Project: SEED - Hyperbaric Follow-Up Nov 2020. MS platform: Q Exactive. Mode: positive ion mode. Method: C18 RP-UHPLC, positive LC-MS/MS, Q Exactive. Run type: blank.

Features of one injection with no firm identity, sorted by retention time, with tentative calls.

{"spectrum": "S1", "parentMz": 339.2896, "precursorCharge": "1+", "retentionTimeS": 137, "mz": [60.045,69.071,83.086,95.086,97.102,109.102,121.102,123.081,123.117,321.279], "I": [1.000,0.501,0.458,0.650,0.366,0.788,0.376,0.367,0.483,0.359], "label": ["","C5H9+","C6H11+","C7H11+","C7H13+","C8H13+","C9H13+","","C9H15+","C21H37O2+ loss of H2O"]}
Call: Composition C21H39O3+; not identified further. Estimated probability 0.99.

{"spectrum": "S2", "parentMz": 295.1901, "precursorCharge": "1+", "retentionTimeS": 137, "mz": [60.045,69.071,81.071,83.086,95.086,97.065,97.102,109.102,123.081,123.117], "I": [0.464,0.624,0.426,0.653,0.962,0.401,0.435,1.000,0.546,0.498], "label": ["","C5H9+","C6H9+","C6H11+","C7H11+","C6H9O+ loss of C11H18O3","C7H13+ loss of C10H14O4","C8H13+ loss of C9H14O4","","C9H15+ loss of C8H12O4"]}
Call: Ion formula probably C17H27O4+. Estimated probability 0.84.

{"spectrum": "S3", "parentMz": 379.3208, "precursorCharge": "1+", "retentionTimeS": 138, "mz": [57.071,69.071,83.086,95.086,97.065,109.102,121.102,123.081,123.117,379.321], "I": [0.427,0.739,0.463,0.659,0.374,1.000,0.413,0.431,0.663,0.757], "label": ["C4H9+","C5H9+","C6H11+","C7H11+","C6H9O+","C8H13+","C9H13+","","C9H15+","precursor"]}
Call: Ion formula probably C24H43O3+. Estimated probability 0.76.

{"spectrum": "S4", "parentMz": 496.4215, "precursorCharge": "1+", "retentionTimeS": 138, "mz": [89.060,95.086,97.065,99.045,109.102,123.081,123.117,133.086,177.112,283.175], "I": [1.000,0.125,0.136,0.109,0.203,0.156,0.098,0.656,0.147,0.542], "label": ["","C7H11+","C6H9O+","C5H7O2+","C8H13+","","C9H15+","","","C12H27O7+"]}
Call: Ion formula probably C26H58NO7+. Estimated probability 0.67.
Chance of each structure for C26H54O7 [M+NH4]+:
- 3,6,9,12,15,18-Hexaoxadotriacontan-1-ol, CCCCCCCCCCCCCCOCCOCCOCCOCCOCCOCCO, p=0.41
- not listed, p=0.59

{"spectrum": "S5", "parentMz": 370.3310, "precursorCharge": "1+", "retentionTimeS": 138, "mz": [60.045,69.071,83.086,95.086,97.066,97.102,109.102,113.060,123.081,123.117], "I": [1.000,0.148,0.118,0.166,0.106,0.130,0.215,0.096,0.105,0.117], "label": ["C2H6NO+","C5H9+","C6H11+","C7H11+","C6H9O+","C7H13+","C8H13+","C6H9O2+","","C9H15+"]}
Call: Ion formula probably C22H44NO3+. Estimated probability 0.58.

{"spectrum": "S6", "parentMz": 458.3838, "precursorCharge": "1+", "retentionTimeS": 139, "mz": [69.071,81.071,83.086,95.086,97.065,109.102,113.060,121.102,123.081,123.117], "I": [0.907,0.452,0.631,0.869,0.388,1.000,0.407,0.483,0.529,0.786], "label": ["C5H9+","C6H9+","C6H11+","C7H11+","C6H9O+","C8H13+","C6H9O2+","C9H13+","","C9H15+"]}
Call: Ion C26H52NO5+, likely [M+NH4]+ of C26H48O5; structure open. Estimated probability 0.81.

{"spectrum": "S7", "parentMz": 452.3951, "precursorCharge": "1+", "retentionTimeS": 140, "mz": [69.071,89.060,95.086,97.065,99.045,109.102,123.081,123.117,133.086,239.149], "I": [0.119,1.000,0.173,0.189,0.179,0.180,0.137,0.121,0.757,0.771], "label": ["C5H9+","","C7H11+","C6H9O+","C5H7O2+","C8H13+","","C9H15+","","C10H23O6+"]}
Call: Ion formula probably C24H54NO6+. The call may need more than this one scan. Estimated probability 0.65.

{"spectrum": "S8", "parentMz": 540.4464, "precursorCharge": "1+", "retentionTimeS": 140, "mz": [69.071,89.060,95.086,97.065,109.102,123.081,123.117,133.086,177.112,327.201], "I": [0.076,1.000,0.083,0.123,0.121,0.100,0.099,0.756,0.131,0.309], "label": ["C5H9+","","C7H11+","C6H9O+","C8H13+","","C9H15+","","","C14H31O8+"]}
Call: Tentatively CCCCCCCCCCCCCCOCCOCCOCCOCCOCCOCCOCCO or a related isomer (C28H58O8, [M+NH4]+). Estimated probability 0.54.
Chance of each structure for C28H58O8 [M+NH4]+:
- CCCCCCCCCCCCCCOCCOCCOCCOCCOCCOCCOCCO, p=0.54
- not listed, p=0.46

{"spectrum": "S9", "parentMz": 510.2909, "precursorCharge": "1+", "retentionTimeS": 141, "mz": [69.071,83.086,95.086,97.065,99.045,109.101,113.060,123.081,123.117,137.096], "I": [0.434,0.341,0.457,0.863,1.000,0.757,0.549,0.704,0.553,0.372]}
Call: Ranked ion formulas (unconfirmed): C23H44NO11+ 0.68. Top candidate: [M+NH4]+ of C23H40O11. If C23H44NO11+: assigned ions: 137.096 C9H13O+, 123.117 C9H15+, 113.060 C6H9O2+, 109.101 C8H13+, 99.045 C5H7O2+, 97.065 C6H9O+, 95.086 C7H11+, 83.086 C6H11+, 69.071 C5H9+.

{"spectrum": "S10", "parentMz": 282.2790, "precursorCharge": "1+", "retentionTimeS": 141, "mz": [57.071,60.045,69.071,81.071,83.086,95.086,97.102,135.117,247.242,282.279], "I": [0.407,0.496,0.616,0.383,0.583,0.434,0.572,0.341,0.410,1.000], "label": ["C4H9+","C2H6NO+","C5H9+","C6H9+","C6H11+ loss of C12H25NO","C7H11+ loss of C11H25NO","C7H13+ loss of C11H23NO","C10H15+ loss of C8H21NO","C18H31+ loss of H2O + NH3","precursor"]}
Call: Ion C18H36NO+, likely [M+H]+ of C18H35NO; structure open. Estimated probability 0.72.

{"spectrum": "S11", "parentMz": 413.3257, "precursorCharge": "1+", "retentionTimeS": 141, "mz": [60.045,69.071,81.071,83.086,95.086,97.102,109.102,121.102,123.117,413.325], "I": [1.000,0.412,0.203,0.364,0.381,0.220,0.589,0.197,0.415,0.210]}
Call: Small ions: 123.117 C9H15+, 121.102 C9H13+, 109.102 C8H13+, 95.086 C7H11+, 83.086 C6H11+.

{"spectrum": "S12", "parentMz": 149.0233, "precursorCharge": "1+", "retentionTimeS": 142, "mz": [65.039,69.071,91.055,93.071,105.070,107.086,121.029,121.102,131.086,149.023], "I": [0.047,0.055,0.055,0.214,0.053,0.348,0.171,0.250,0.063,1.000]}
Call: Composition C8H5O3+; not identified further.

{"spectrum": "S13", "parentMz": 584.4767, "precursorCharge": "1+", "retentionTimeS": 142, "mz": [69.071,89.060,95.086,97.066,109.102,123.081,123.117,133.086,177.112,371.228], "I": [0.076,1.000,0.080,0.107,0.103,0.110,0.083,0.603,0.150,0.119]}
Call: Small ions: 133.086 C6H13O3+, 123.117 C9H15+, 109.102 C8H13+, 97.066 C6H9O+, 95.086 C7H11+, 89.060 C4H9O2+. Commonly read as 133.086 (polyethylene glycol unit), 89.060 (polyethylene glycol unit), though other structures fit.

{"spectrum": "S14", "parentMz": 393.3361, "precursorCharge": "1+", "retentionTimeS": 142, "mz": [69.071,81.071,83.086,95.086,97.065,107.086,109.102,121.101,123.081,123.117], "I": [0.671,0.435,0.445,0.649,0.347,0.403,1.000,0.387,0.571,0.589], "label": ["C5H9+","C6H9+","C6H11+","C7H11+","C6H9O+","C8H11+","C8H13+","C9H13+","","C9H15+"]}
Call: Ion formula probably C25H45O3+. Estimated probability 0.82.

{"spectrum": "S15", "parentMz": 628.5026, "precursorCharge": "1+", "retentionTimeS": 143, "mz": [87.045,89.060,95.086,97.065,99.045,109.102,123.081,133.086,177.113,415.255], "I": [0.058,1.000,0.102,0.081,0.063,0.083,0.088,0.550,0.110,0.090], "label": ["C4H7O2+","C4H9O2+","C7H11+","C6H9O+","C5H7O2+","C8H13+","","C6H13O3+","C8H17O4+","C18H39O10+"]}
Call: Tentatively CCCCCCCCCCCCCCOCCOCCOCCOCCOCCOCCOCCOCCOCCO or a related isomer (C32H66O10, [M+NH4]+). Estimated probability 0.60.
Chance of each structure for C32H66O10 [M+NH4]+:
- CCCCCCCCCCCCCCOCCOCCOCCOCCOCCOCCOCCOCCOCCO, p=0.60
- not listed, p=0.40

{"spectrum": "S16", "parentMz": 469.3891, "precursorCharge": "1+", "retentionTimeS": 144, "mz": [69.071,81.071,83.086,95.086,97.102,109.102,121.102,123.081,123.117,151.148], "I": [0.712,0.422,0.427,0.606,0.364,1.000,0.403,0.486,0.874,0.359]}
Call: Small ions: 123.117 C9H15+, 121.102 C9H13+, 109.102 C8H13+, 97.102 C7H13+, 95.086 C7H11+, 83.086 C6H11+.

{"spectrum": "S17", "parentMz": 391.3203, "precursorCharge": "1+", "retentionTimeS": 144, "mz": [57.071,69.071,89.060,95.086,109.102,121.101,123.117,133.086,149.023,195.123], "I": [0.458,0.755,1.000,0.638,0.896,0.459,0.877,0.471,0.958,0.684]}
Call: Small ions: 133.086 C6H13O3+, 123.117 C9H15+, 121.101 C9H13+, 109.102 C8H13+, 95.086 C7H11+, 89.060 C4H9O2+. Commonly read as 133.086 (polyethylene glycol unit), 89.060 (polyethylene glycol unit), though other structures fit.

{"spectrum": "S18", "parentMz": 486.3797, "precursorCharge": "1+", "retentionTimeS": 144, "mz": [69.071,81.071,83.086,95.086,97.065,109.102,113.060,121.101,123.081,123.117], "I": [0.662,0.479,0.384,0.590,0.385,1.000,0.362,0.350,0.632,0.708], "label": ["C5H9+","C6H9+","C6H11+","C7H11+","C6H9O+","C8H13+","C6H9O2+","C9H13+","","C9H15+"]}
Call: Ion C27H52NO6+, likely [M+NH4]+ of C27H48O6; structure open. Estimated probability 0.84.

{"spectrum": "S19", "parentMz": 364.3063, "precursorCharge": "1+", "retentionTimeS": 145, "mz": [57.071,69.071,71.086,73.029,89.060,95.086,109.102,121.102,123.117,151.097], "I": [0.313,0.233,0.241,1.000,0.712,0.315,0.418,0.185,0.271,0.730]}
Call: Small ions: 151.097 C6H15O4+, 123.117 C9H15+, 121.102 C9H13+, 109.102 C8H13+, 95.086 C7H11+, 89.060 C4H9O2+. Commonly read as 89.060 (polyethylene glycol unit), though other structures fit.

{"spectrum": "S20", "parentMz": 295.2628, "precursorCharge": "1+", "retentionTimeS": 145, "mz": [57.071,60.045,69.071,81.071,83.086,95.086,97.102,109.102,123.081,123.117], "I": [0.348,1.000,0.634,0.457,0.590,0.802,0.483,0.894,0.541,0.513], "label": ["C4H9+","","C5H9+","C6H9+","C6H11+","C7H11+","C7H13+ loss of C12H22O2","C8H13+ loss of C11H22O2","","C9H15+ loss of C10H20O2"]}
Call: Composition C19H35O2+; not identified further. Estimated probability 1.00.

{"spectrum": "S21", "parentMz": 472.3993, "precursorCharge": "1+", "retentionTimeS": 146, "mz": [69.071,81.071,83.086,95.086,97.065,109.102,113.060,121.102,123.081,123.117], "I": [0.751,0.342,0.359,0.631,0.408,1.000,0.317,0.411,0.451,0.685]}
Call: Small ions: 123.117 C9H15+, 121.102 C9H13+, 113.060 C6H9O2+, 109.102 C8H13+, 97.065 C6H9O+, 95.086 C7H11+, 83.086 C6H11+, 81.071 C6H9+.

{"spectrum": "S22", "parentMz": 672.5251, "precursorCharge": "1+", "retentionTimeS": 146, "mz": [69.071,87.045,89.060,95.086,97.065,109.102,113.060,123.081,133.086,177.112], "I": [0.066,0.089,1.000,0.079,0.113,0.104,0.066,0.111,0.595,0.142], "label": ["C5H9+","C4H7O2+","C4H9O2+","C7H11+","C6H9O+","C8H13+","C6H9O2+","","C6H13O3+","C8H17O4+"]}
Call: Ion formula probably C34H74NO11+. Estimated probability 0.69.
Chance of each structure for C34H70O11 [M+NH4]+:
- CCCCCCCCCCCCCCOCCOCCOCCOCCOCCOCCOCCOCCOCCOCCO, p=0.22
- not listed, p=0.78

{"spectrum": "S23", "parentMz": 502.3750, "precursorCharge": "1+", "retentionTimeS": 146, "mz": [69.071,81.070,83.086,95.086,97.065,99.045,109.102,113.060,123.081,123.117], "I": [0.780,0.401,0.672,0.792,0.595,0.516,1.000,0.360,0.661,0.650], "label": ["C5H9+","C6H9+","C6H11+","C7H11+","C6H9O+","C5H7O2+","C8H13+","C6H9O2+","","C9H15+"]}
Call: Ion formula probably C27H52NO7+. Estimated probability 0.67.

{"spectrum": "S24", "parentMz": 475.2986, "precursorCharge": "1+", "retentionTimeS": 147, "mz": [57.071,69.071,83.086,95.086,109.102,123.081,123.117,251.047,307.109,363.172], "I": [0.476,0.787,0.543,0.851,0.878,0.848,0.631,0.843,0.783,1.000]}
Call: Small ions: 123.117 C9H15+, 109.102 C8H13+, 95.086 C7H11+, 83.086 C6H11+.

{"spectrum": "S25", "parentMz": 324.3258, "precursorCharge": "1+", "retentionTimeS": 147, "mz": [57.071,60.045,69.071,71.086,81.071,83.086,95.086,97.102,109.102,123.117], "I": [0.161,1.000,0.219,0.126,0.133,0.174,0.190,0.148,0.192,0.150], "label": ["C4H9+","C2H6NO+","C5H9+","C5H11+","C6H9+","C6H11+","C7H11+","C7H13+","C8H13+","C9H15+"]}
Call: Ion formula probably C21H42NO+. Estimated probability 0.58.

{"spectrum": "S26", "parentMz": 546.4000, "precursorCharge": "1+", "retentionTimeS": 147, "mz": [69.071,81.071,83.086,95.086,97.065,99.045,109.102,121.101,123.081,123.117], "I": [0.800,0.465,0.582,0.771,0.514,0.453,1.000,0.469,0.511,0.559], "label": ["C5H9+","C6H9+","C6H11+","C7H11+","C6H9O+","C5H7O2+","C8H13+","C9H13+","","C9H15+"]}
Call: Ion C29H56NO8+, likely [M+NH4]+ of C29H52O8; structure open. Estimated probability 0.78.

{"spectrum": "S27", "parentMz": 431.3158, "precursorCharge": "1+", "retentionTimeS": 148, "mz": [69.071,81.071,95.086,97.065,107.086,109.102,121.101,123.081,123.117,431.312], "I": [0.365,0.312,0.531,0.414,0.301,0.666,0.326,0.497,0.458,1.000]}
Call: Ranked ion formulas (unconfirmed): C27H43O4+ 0.89. If C27H43O4+: assigned ions: 123.117 C9H15+, 121.101 C9H13+, 109.102 C8H13+, 107.086 C8H11+, 97.065 C6H9O+, 95.086 C7H11+, 81.071 C6H9+, 69.071 C5H9+.

{"spectrum": "S28", "parentMz": 481.3896, "precursorCharge": "1+", "retentionTimeS": 148, "mz": [69.071,81.070,83.086,95.086,97.065,109.102,113.060,121.102,123.081,123.117], "I": [0.617,0.332,0.459,0.598,0.298,1.000,0.311,0.404,0.527,0.652], "label": ["C5H9+","C6H9+","C6H11+","C7H11+","C6H9O+","C8H13+","C6H9O2+","C9H13+","","C9H15+"]}
Call: Ion formula probably C29H53O5+. This ion alone may not settle the call. Estimated probability 0.73.

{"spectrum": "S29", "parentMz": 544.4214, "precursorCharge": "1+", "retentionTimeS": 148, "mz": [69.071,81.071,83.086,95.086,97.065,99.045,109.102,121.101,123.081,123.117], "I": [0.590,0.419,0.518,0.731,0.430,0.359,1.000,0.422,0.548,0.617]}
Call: Ranked ion formulas (unconfirmed): C30H58NO7+ 0.84. If C30H58NO7+: fragment formulas: 123.117 C9H15+, 121.101 C9H13+, 109.102 C8H13+, 99.045 C5H7O2+, 97.065 C6H9O+, 95.086 C7H11+, 83.086 C6H11+, 81.071 C6H9+, 69.071 C5H9+. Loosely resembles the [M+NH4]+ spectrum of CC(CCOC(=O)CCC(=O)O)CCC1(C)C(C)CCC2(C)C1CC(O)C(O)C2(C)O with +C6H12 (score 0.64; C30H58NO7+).

{"spectrum": "S30", "parentMz": 385.2219, "precursorCharge": "1+", "retentionTimeS": 149, "mz": [60.045,69.071,81.071,83.086,95.086,97.065,97.102,109.102,123.117,151.148], "I": [0.478,0.526,0.311,0.504,0.660,0.277,0.287,1.000,0.539,0.274], "label": ["","C5H9+","C6H9+","C6H11+","C7H11+","C6H9O+","C7H13+","C8H13+","C9H15+","C11H19+"]}
Call: Ion C20H33O7+, likely [M+H]+ of C20H32O7; structure open. Estimated probability 0.73.

{"spectrum": "S31", "parentMz": 558.4374, "precursorCharge": "1+", "retentionTimeS": 149, "mz": [69.071,83.086,95.086,107.086,109.102,113.060,121.101,123.081,123.117,125.096], "I": [0.641,0.460,0.791,0.379,1.000,0.386,0.477,0.693,0.765,0.362], "label": ["C5H9+","C6H11+","C7H11+","C8H11+","C8H13+","C6H9O2+","C9H13+","","C9H15+","C8H13O+"]}
Call: Ion formula probably C31H60NO7+. The call may need more than this one scan. Estimated probability 0.60.

{"spectrum": "S32", "parentMz": 327.2890, "precursorCharge": "1+", "retentionTimeS": 149, "mz": [60.045,69.071,81.071,83.086,95.016,95.086,97.102,109.102,123.117,151.148], "I": [1.000,0.915,0.420,0.655,0.417,0.830,0.574,0.870,0.539,0.363], "label": ["","C5H9+","C6H9+","C6H11+","","C7H11+","C7H13+","C8H13+","C9H15+","C11H19+ loss of C9H20O3"]}
Call: Composition C20H39O3+; not identified further. Estimated probability 0.99.

{"spectrum": "S33", "parentMz": 463.3785, "precursorCharge": "1+", "retentionTimeS": 150, "mz": [69.071,83.086,95.086,97.065,99.045,107.086,109.102,121.102,123.081,123.117], "I": [0.625,0.546,0.879,0.419,0.502,0.385,1.000,0.540,0.760,0.604], "label": ["C5H9+","C6H11+","C7H11+","C6H9O+","C5H7O2+","C8H11+","C8H13+","C9H13+","","C9H15+"]}
Call: Ion formula probably C29H51O4+. Estimated probability 0.79.

{"spectrum": "S34", "parentMz": 253.2525, "precursorCharge": "1+", "retentionTimeS": 150, "mz": [57.071,69.071,81.071,83.086,95.086,97.102,107.086,109.102,123.081,123.117], "I": [0.444,0.893,0.637,0.654,0.953,0.435,0.354,1.000,0.705,0.585], "label": ["C4H9+ loss of C13H24O","C5H9+ loss of C12H24O","C6H9+ loss of C11H24O","C6H11+ loss of C11H22O","C7H11+ loss of C10H22O","C7H13+ loss of C10H20O","C8H11+ loss of C9H22O","C8H13+ loss of C9H20O","","C9H15+ loss of C8H18O"]}
Call: Ion C17H33O+, likely [M+H]+ of C17H32O; structure open. Estimated probability 0.76.
